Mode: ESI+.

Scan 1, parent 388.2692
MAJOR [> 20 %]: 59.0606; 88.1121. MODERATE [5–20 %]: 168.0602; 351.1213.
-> Tentative composition C20H38NO6+. Another ion of the same compound would help confirm this. The spectrum may be mixed. It comes off at 1585 s. CE 30.
Peaks:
88.1121: C5H14N+

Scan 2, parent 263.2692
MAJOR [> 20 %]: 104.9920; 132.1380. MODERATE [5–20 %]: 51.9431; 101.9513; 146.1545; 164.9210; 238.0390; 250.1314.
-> Tentative composition C14H35N2O2+. A better scan would help confirm this. The spectrum may be mixed. It comes off at 1585 s. CE 30.
Peaks:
146.1545: C8H20NO+ (loss of C6H15NO)
132.1380: C7H18NO+ (loss of C7H17NO)

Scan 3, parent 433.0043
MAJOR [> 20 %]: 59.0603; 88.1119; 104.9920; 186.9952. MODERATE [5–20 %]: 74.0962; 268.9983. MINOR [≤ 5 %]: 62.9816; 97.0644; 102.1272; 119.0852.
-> Probably not a sample metabolite as such: salt cluster ion, C10H15O10Na6+. The spectrum may be mixed. It comes off at 1586 s. CE 30.

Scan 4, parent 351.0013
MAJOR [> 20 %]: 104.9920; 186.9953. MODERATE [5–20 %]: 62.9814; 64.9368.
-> Probably not a sample metabolite as such: salt cluster ion, C8H12O8Na5+. The spectrum may be mixed. It comes off at 1586 s. CE 30.

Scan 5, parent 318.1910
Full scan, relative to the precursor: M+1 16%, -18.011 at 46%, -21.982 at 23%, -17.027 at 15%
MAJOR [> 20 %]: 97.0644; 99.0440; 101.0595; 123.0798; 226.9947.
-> Tentative composition C15H28NO6+. It comes off at 1586 s. CE 30.
Peaks:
123.0798: C8H11O+ (loss of C7H17NO5)
101.0595: C5H9O2+
99.0440: C5H7O2+
97.0644: C6H9O+

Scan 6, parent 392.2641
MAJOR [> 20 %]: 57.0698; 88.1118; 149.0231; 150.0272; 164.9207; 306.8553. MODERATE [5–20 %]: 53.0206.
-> Small ions: 88.1118 C5H14N+, 57.0698 C4H9+. Formula: undetermined. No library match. The spectrum may be mixed. It comes off at 1586 s. CE 30.

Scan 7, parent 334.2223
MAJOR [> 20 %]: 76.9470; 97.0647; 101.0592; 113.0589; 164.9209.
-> Ion formula C16H32NO6+; adduct and structure open. A better scan would help confirm this. The spectrum may be mixed. It comes off at 1586 s. CE 30.
Chance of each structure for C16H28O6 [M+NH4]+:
CCCCOC1C(C2COC(C)(C)O2)OC2OC(C)(C)OC21, p=0.21
none of these, p=0.79
Peaks:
113.0589: C6H9O2+
101.0592: C5H9O2+
97.0647: C6H9O+

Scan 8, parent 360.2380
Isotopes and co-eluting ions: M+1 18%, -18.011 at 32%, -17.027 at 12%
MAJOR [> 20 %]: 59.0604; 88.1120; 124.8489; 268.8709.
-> Tentative composition C18H34NO6+. A better scan would help confirm this. It comes off at 1587 s. CE 30.
Peaks:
88.1120: C5H14N+

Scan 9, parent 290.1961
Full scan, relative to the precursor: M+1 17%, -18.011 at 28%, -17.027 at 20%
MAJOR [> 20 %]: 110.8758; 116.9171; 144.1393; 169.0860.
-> Tentative composition C14H28NO5+. Another ion of the same compound would help confirm this. Some main peaks are unassigned, so the spectrum may be mixed. It comes off at 1587 s. CE 30.

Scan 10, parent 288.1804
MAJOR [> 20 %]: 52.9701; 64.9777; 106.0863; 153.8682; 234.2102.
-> Tentative composition C14H26NO5+. A better scan would help confirm this. Some main peaks are unassigned, so the spectrum may be mixed. The spectrum may be mixed. It comes off at 1587 s. CE 30.

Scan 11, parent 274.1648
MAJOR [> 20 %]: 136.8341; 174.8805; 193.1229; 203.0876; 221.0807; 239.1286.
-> Tentative composition C13H24NO5+. A better scan would help confirm this. The spectrum may be mixed. It comes off at 1587 s. CE 30.

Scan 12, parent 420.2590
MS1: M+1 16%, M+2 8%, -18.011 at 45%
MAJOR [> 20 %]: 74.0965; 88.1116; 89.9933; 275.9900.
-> Tentative composition C20H38NO8+. A better scan would help confirm this. It comes off at 1588 s. CE 30.

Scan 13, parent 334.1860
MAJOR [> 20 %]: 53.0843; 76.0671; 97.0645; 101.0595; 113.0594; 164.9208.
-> Ion formula C15H28NO7+; adduct and structure open. A better scan would help confirm this. Some main peaks are unassigned, so the spectrum may be mixed. The spectrum may be mixed. It comes off at 1589 s. CE 30.

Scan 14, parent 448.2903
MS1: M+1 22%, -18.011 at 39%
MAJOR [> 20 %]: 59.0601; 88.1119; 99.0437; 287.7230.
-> Ion formula C22H42NO8+; adduct and structure open. A better scan would help confirm this. It comes off at 1589 s. CE 30.
Peaks:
99.0437: C5H7O2+

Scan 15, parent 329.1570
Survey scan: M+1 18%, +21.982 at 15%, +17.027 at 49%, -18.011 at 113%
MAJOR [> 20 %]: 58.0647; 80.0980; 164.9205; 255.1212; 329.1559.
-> Tentative composition C14H26NaO7+. Another ion of the same compound would help confirm this. Some main peaks are unassigned, so the spectrum may be mixed. It comes off at 1589 s. CE 30.

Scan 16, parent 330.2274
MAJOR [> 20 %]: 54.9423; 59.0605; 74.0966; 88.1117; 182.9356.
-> Tentative composition C17H32NO5+. Some main peaks are unassigned, so the spectrum may be mixed. The spectrum may be mixed. It comes off at 1589 s. CE 30.

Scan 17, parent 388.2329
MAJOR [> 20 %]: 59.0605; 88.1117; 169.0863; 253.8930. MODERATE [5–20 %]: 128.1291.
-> Tentative composition C19H34NO7+. Another ion of the same compound would help confirm this. The spectrum may be mixed. It comes off at 1589 s. CE 30.
Peaks:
169.0863: C9H13O3+
88.1117: C5H14N+

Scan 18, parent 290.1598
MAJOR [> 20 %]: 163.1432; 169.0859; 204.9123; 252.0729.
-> Ion formula C13H24NO6+; adduct and structure open. A better scan would help confirm this. Some main peaks are unassigned, so the spectrum may be mixed. The spectrum may be mixed. It comes off at 1589 s. CE 30.

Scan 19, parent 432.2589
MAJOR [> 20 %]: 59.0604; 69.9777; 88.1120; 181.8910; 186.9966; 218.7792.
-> Small ions: 88.1120 C5H14N+, 59.0604 C2H7N2+. Formula: undetermined. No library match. The spectrum may be mixed. It comes off at 1589 s. CE 30.

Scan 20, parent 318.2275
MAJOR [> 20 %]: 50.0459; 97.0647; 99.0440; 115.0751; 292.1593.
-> Tentative composition C16H32NO5+. A better scan would help confirm this. The spectrum may be mixed. It comes off at 1590 s. CE 30.
Peaks:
115.0751: C6H11O2+
99.0440: C5H7O2+
97.0647: C6H9O+

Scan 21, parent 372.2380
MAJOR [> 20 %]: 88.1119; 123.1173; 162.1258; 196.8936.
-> Tentative composition C19H34NO6+. Another ion of the same compound would help confirm this. The spectrum may be mixed. It comes off at 1590 s. CE 30.
Peaks:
123.1173: C9H15+
88.1119: C5H14N+

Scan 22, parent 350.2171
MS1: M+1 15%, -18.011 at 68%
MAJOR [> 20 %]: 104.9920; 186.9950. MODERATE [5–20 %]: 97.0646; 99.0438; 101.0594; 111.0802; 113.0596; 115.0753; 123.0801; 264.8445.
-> Tentative composition C16H32NO7+. Some main peaks are unassigned, so the spectrum may be mixed. It comes off at 1590 s. CE 30.

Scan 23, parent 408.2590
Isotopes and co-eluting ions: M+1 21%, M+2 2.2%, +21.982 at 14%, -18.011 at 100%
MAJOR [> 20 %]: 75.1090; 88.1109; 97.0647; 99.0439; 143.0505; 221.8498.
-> Tentative composition C19H38NO8+. A better scan would help confirm this. It comes off at 1590 s. CE 30.
Peaks:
99.0439: C5H7O2+
97.0647: C6H9O+

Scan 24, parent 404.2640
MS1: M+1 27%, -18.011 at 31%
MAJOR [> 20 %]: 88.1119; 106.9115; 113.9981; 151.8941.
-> Tentative composition C20H38NO7+. Another ion of the same compound would help confirm this. Some main peaks are unassigned, so the spectrum may be mixed. It comes off at 1591 s. CE 30.

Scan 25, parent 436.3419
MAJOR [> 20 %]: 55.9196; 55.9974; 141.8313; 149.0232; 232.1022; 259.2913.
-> Tentative composition C26H46NO4+. A better scan would help confirm this. Some main peaks are unassigned, so the spectrum may be mixed. The spectrum may be mixed. It comes off at 1591 s. CE 30.

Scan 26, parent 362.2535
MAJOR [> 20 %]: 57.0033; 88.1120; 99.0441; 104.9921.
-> Ion formula C18H36NO6+; adduct and structure open. A better scan would help confirm this. Some main peaks are unassigned, so the spectrum may be mixed. The spectrum may be mixed. It comes off at 1591 s. CE 30.

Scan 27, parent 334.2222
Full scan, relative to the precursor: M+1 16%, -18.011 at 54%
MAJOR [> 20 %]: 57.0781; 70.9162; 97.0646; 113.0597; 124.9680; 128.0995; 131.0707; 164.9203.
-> Ion formula C16H32NO6+; adduct and structure open. A better scan would help confirm this. Some main peaks are unassigned, so the spectrum may be mixed. It comes off at 1592 s. CE 30.

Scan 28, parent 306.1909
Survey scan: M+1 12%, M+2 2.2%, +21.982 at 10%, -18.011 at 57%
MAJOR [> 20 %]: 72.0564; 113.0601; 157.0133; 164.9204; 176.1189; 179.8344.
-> Tentative composition C14H28NO6+. A better scan would help confirm this. It comes off at 1592 s. CE 30.
Peaks:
176.1189: C12H16O+•
157.0133: C6H5O5+ (loss of C8H23NO)
113.0601: C6H9O2+ (loss of C8H19NO4)

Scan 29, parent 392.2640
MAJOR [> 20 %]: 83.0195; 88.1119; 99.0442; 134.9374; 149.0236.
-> Tentative composition C19H38NO7+. Another ion of the same compound would help confirm this. The spectrum may be mixed. It comes off at 1592 s. CE 30.
Peaks:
149.0236: C8H5O3+
99.0442: C5H7O2+
88.1119: C5H14N+

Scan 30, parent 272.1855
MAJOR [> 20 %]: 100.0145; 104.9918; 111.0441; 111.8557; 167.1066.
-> Tentative composition C14H26NO4+. A better scan would help confirm this. The spectrum may be mixed. It comes off at 1592 s. CE 30.
Peaks:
167.1066: C10H15O2+ (loss of C4H11NO2)
111.0441: C6H7O2+ (loss of C8H19NO2)

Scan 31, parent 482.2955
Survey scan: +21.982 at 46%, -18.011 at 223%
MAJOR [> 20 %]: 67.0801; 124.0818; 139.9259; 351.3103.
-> Tentative composition C22H44NO10+. Another ion of the same compound would help confirm this. Some main peaks are unassigned, so the spectrum may be mixed. It comes off at 1593 s. CE 30.

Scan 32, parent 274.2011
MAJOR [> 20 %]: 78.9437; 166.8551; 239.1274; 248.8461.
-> Tentative composition C14H28NO4+. A better scan would help confirm this. Some main peaks are unassigned, so the spectrum may be mixed. The spectrum may be mixed. It comes off at 1593 s. CE 30.

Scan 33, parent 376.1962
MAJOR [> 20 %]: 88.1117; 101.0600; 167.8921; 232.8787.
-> Tentative composition C17H30NO8+. A better scan would help confirm this. The spectrum may be mixed. It comes off at 1593 s. CE 30.
Peaks:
101.0600: C5H9O2+

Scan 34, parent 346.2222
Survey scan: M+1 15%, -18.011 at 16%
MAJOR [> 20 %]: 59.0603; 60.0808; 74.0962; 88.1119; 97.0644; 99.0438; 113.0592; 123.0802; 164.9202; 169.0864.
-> Tentative composition C17H32NO6+. Another ion of the same compound would help confirm this. It comes off at 1594 s. CE 30.
Peaks:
169.0864: C9H13O3+ (loss of C8H19NO3)
123.0802: C8H11O+
113.0592: C6H9O2+
99.0438: C5H7O2+
97.0644: C6H9O+
88.1119: C5H14N+
74.0962: C4H12N+
60.0808: C3H10N+

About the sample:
MS platform: Thermo Orbitrap ID-X Tribrid
Run type: pooled QC
Method: positive mode lipidomics, C18
This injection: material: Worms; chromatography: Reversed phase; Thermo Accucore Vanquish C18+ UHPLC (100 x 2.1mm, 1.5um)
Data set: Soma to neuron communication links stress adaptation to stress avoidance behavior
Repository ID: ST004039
